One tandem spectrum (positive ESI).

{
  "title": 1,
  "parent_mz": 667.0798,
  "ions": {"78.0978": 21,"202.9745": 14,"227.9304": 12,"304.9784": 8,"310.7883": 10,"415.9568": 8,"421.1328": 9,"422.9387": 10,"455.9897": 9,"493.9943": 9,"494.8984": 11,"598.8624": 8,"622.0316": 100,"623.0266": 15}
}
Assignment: Likely inorganic or metal-containing ion. tR 36 s.

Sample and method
Organism or sample type: Homo sapiens
Instrument: maXis impact HD
Extract: 90% ethanol-water
Method: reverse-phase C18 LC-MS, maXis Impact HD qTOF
Material: stool (fecal swab)
Project: American Gut Phase 1 - Metabolomics
Tags: human, stool, fecal, metabolome
